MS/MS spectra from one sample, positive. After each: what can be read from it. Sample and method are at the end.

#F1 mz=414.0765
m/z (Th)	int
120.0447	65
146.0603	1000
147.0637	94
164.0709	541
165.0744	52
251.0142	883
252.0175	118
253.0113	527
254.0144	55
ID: Tentative formulas, best first: C15H16N3O11+ (score 0.36, explains 95%); C16H17FN3O7S+ (score 0.26, explains 98%). It comes off at 931 s.

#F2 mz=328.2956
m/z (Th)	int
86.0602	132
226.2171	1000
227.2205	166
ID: Likely formula C18H37N3O2 ([M+H]+, ion C18H38N3O2+). Confidence 0.89. It comes off at 898 s.
Candidates for C18H37N3O2 [M+H]+, with the chance of each: CCCCCCCCCCCC(=O)NCCNCCNC(C)=O (in silico) 20%; none of these 80%
Annotated peaks: 226.2171: C14H28NO+ (C4H10N2O lost); 86.0602: C4H8NO+

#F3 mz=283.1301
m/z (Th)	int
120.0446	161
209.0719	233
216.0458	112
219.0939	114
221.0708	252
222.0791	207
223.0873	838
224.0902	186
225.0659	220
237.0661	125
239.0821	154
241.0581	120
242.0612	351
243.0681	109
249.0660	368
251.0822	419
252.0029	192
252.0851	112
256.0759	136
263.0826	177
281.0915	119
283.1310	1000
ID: Unassigned. It comes off at 904 s.

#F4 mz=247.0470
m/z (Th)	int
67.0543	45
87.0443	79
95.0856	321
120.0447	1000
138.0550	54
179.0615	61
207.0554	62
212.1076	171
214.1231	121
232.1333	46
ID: [M+Na]+ of C13H8N2O2; a weak lead is phenazine-1-carboxylic acid, O=C(O)c1cccc2nc3ccccc3nc12 or something close to it. This scan alone may not settle the call. Confidence 0.62. It comes off at 945 s.
Candidates for C13H8N2O2 [M+Na]+, with the chance of each: phenazine-1-carboxylic acid, O=C(O)c1cccc2nc3ccccc3nc12 21%; none of these 79%
Annotated peaks: 207.0554: C13H7N2O+ (HNaO lost); 179.0615: C12H7N2+ (CHNaO2 lost); 120.0447: C7H6NO+ (C6H2NNaO lost)

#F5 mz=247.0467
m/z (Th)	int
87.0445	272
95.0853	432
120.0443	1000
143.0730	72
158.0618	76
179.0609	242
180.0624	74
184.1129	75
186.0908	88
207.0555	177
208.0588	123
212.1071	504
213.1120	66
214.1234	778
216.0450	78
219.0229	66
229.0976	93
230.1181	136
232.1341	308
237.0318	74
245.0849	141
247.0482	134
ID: Best ion formula, uncertain: C13H8N2NaO2+. This scan alone may not settle the call. Much of the strong signal is not assigned to this ion. It comes off at 949 s.

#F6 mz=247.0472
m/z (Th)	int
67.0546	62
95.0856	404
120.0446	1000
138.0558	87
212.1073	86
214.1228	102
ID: [M+Na]+ of C13H8N2O2; a weak lead is phenazine-1-carboxylic acid, O=C(O)c1cccc2nc3ccccc3nc12 or something close to it. This scan alone may not settle the call. Confidence 0.61. It comes off at 943 s.
Candidates for C13H8N2O2 [M+Na]+, with the chance of each: phenazine-1-carboxylic acid, O=C(O)c1cccc2nc3ccccc3nc12 21%; none of these 79%
Annotated peaks: 120.0446: C7H6NO+ (C6H2NNaO lost)

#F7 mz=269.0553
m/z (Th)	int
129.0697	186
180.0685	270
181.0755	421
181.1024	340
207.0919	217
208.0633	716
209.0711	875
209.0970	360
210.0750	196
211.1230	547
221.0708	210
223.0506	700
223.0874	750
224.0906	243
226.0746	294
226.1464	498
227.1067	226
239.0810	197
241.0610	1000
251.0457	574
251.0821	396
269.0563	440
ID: Likely formula C14H8N2O4 ([M+H]+, ion C14H9N2O4+). It comes off at 921 s.

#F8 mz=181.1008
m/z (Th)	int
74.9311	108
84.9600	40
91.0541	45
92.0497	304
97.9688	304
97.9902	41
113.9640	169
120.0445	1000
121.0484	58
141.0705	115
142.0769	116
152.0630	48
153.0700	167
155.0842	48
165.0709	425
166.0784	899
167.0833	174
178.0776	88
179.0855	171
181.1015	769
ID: The ion is C14H13+. It comes off at 923 s.

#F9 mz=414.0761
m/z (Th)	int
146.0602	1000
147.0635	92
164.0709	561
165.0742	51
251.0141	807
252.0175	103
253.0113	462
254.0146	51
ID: Tentative formulas, best first: C16H17FN3O7S+ (score 0.38, explains 100%); C15H16N3O11+ (score 0.19, explains 100%). It comes off at 929 s.

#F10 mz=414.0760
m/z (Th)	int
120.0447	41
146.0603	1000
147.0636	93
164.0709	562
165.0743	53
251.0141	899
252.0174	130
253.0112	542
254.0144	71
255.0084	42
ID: Tentative formulas, best first: C16H17FN3O7S+ (score 0.34, explains 100%); C15H16N3O11+ (score 0.13, explains 100%). It comes off at 924 s.

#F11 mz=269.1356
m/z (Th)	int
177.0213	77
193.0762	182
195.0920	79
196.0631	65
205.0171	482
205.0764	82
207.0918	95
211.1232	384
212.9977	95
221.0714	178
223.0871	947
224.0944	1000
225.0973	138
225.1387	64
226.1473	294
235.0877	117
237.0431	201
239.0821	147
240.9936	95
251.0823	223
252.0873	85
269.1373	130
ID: Reads as calcium adduct ion (CaC12H25N2S+). Confidence 0.62. It comes off at 909 s.

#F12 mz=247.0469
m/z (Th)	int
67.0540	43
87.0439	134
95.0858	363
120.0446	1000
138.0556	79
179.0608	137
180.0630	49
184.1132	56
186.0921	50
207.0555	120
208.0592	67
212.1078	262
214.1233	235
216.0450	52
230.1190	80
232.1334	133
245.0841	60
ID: [M+Na]+ of C13H8N2O2; a weak lead is phenazine-1-carboxylic acid, O=C(O)c1cccc2nc3ccccc3nc12 or something close to it. This scan alone may not settle the call. Confidence 0.62. It comes off at 946 s.
Candidates for C13H8N2O2 [M+Na]+, with the chance of each: phenazine-1-carboxylic acid, O=C(O)c1cccc2nc3ccccc3nc12 21%; none of these 79%
Annotated peaks: 207.0555: C13H7N2O+ (HNaO lost); 179.0608: C12H7N2+ (CHNaO2 lost); 120.0446: C7H6NO+ (C6H2NNaO lost)

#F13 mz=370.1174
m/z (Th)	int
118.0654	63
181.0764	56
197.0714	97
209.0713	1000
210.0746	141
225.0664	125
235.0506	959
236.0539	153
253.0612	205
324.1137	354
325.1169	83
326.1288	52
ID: Best ion formula, uncertain: C22H16N3O3+. Confidence 0.51. It comes off at 952 s.
Annotated peaks: 326.1288: C21H16N3O+ (CO2 lost); 324.1137: C21H14N3O+ (CH2O2 lost); 253.0612: C14H9N2O3+ (C8H7N lost); 225.0664: C13H9N2O2+ (C9H7NO lost); 209.0713: C13H9N2O+ (C9H7NO2 lost); 197.0714: C12H9N2O+ (C10H7NO2 lost); 181.0764: C12H9N2+ (C10H7NO3 lost); 118.0654: C8H8N+

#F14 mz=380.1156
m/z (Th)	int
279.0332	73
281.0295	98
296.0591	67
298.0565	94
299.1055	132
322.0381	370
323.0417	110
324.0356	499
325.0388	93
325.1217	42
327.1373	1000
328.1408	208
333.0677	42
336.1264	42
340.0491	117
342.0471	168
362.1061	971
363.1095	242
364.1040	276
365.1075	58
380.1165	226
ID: Likely formula C21H18ClN3O2 ([M+H]+, ion C21H19ClN3O2+). Confidence 0.79. It comes off at 902 s.
Annotated peaks: 380.1165: precursor; 362.1061: C21H17ClN3O+ (H2O lost); 336.1264: C20H19ClN3+ (CO2 lost); 327.1373: C21H17N3O+•; 322.0381: C17H9ClN3O2+ (C4H10 lost); 296.0591: C16H11ClN3O+ (C5H8O lost); 279.0332: C16H8ClN2O+ (C5H11NO lost)

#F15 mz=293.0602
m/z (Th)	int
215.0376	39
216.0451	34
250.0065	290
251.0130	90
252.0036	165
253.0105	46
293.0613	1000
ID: Likely formula C15H14Cl2N2 ([M+H]+, ion C15H15Cl2N2+). Confidence 0.82. It comes off at 899 s.
Annotated peaks: 293.0613: precursor; 251.0130: C12H9Cl2N2+ (C3H6 lost); 250.0065: C12H8Cl2N2+•; 216.0451: C12H9ClN2+•; 215.0376: C12H8ClN2+ (C3H7Cl lost)

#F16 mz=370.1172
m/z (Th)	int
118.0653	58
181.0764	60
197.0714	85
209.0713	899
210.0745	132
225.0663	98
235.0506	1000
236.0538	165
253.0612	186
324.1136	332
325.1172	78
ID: Best ion formula, uncertain: C22H16N3O3+. Confidence 0.51. It comes off at 949 s.
Annotated peaks: 324.1136: C21H14N3O+ (CH2O2 lost); 253.0612: C14H9N2O3+ (C8H7N lost); 225.0663: C13H9N2O2+ (C9H7NO lost); 209.0713: C13H9N2O+ (C9H7NO2 lost); 197.0714: C12H9N2O+ (C10H7NO2 lost); 181.0764: C12H9N2+ (C10H7NO3 lost); 118.0653: C8H8N+

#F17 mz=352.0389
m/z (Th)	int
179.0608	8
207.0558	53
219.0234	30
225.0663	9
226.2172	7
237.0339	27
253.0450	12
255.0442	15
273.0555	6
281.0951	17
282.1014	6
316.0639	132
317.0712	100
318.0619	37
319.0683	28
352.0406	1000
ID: Likely formula C19H11Cl2N3 ([M+H]+, ion C19H12Cl2N3+). Confidence 0.85. It comes off at 951 s.
Candidates for C19H11Cl2N3 [M+H]+, with the chance of each: Cc1cc(-c2ccc(Cl)c(Cl)c2)n2c(nc3ccccc32)c1C#N 9%; Clc1ccc2[nH]cc(-c3nccc4c3[nH]c3ccc(Cl)cc34)c2c1 (in silico) 9%; Clc1ccc2c(-c3nccc4c3[nH]c3ccc(Cl)cc34)c[nH]c2c1 (in silico) 5%; none of these 77%
Annotated peaks: 352.0406: precursor; 317.0712: C19H12ClN3+•; 316.0639: C19H11ClN3+ (HCl lost); 237.0339: C15H8ClN+•; 179.0608: C12H7N2+ (C7H5Cl2N lost)

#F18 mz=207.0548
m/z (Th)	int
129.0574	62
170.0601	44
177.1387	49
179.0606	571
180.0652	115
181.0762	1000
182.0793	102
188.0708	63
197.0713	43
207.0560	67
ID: The ion is C13H7N2O+. Much of the strong signal is not assigned to this ion. It comes off at 941 s.

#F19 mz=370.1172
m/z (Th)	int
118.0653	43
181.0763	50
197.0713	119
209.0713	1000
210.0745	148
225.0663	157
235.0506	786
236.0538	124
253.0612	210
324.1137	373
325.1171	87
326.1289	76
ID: Best ion formula, uncertain: C22H16N3O3+. Confidence 0.51. It comes off at 954 s.
Annotated peaks: 326.1289: C21H16N3O+ (CO2 lost); 324.1137: C21H14N3O+ (CH2O2 lost); 253.0612: C14H9N2O3+ (C8H7N lost); 225.0663: C13H9N2O2+ (C9H7NO lost); 209.0713: C13H9N2O+ (C9H7NO2 lost); 197.0713: C12H9N2O+ (C10H7NO2 lost); 181.0763: C12H9N2+ (C10H7NO3 lost); 118.0653: C8H8N+

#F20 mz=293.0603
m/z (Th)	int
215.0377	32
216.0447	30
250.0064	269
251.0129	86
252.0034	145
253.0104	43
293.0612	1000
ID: Likely formula C15H14Cl2N2 ([M+H]+, ion C15H15Cl2N2+). Confidence 0.82. It comes off at 901 s.
Annotated peaks: 293.0612: precursor; 251.0129: C12H9Cl2N2+ (C3H6 lost); 250.0064: C12H8Cl2N2+•; 216.0447: C12H9ClN2+•; 215.0377: C12H8ClN2+ (C3H7Cl lost)

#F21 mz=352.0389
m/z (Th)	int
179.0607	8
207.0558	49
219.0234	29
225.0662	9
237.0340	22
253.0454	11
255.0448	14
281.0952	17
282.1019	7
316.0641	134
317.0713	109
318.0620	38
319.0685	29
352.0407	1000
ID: Likely formula C19H11Cl2N3 ([M+H]+, ion C19H12Cl2N3+). Confidence 0.86. It comes off at 949 s.
Candidates for C19H11Cl2N3 [M+H]+, with the chance of each: Cc1cc(-c2ccc(Cl)c(Cl)c2)n2c(nc3ccccc32)c1C#N 9%; Clc1ccc2[nH]cc(-c3nccc4c3[nH]c3ccc(Cl)cc34)c2c1 (in silico) 9%; Clc1ccc2c(-c3nccc4c3[nH]c3ccc(Cl)cc34)c[nH]c2c1 (in silico) 5%; none of these 77%
Annotated peaks: 352.0407: precursor; 317.0713: C19H12ClN3+•; 316.0641: C19H11ClN3+ (HCl lost); 282.1019: C19H12N3+ (Cl2 lost); 237.0340: C15H8ClN+•; 179.0607: C12H7N2+ (C7H5Cl2N lost)

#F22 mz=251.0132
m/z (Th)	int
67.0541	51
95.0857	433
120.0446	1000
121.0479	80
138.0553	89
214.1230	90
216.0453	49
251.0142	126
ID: Not annotated. It comes off at 929 s.

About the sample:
Species: Pseudomonas aurantiaca
Mass spectrometer: maXis
Preparation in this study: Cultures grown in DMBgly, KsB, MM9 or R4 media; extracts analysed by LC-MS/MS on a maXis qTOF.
Strain: PB-St2
Project: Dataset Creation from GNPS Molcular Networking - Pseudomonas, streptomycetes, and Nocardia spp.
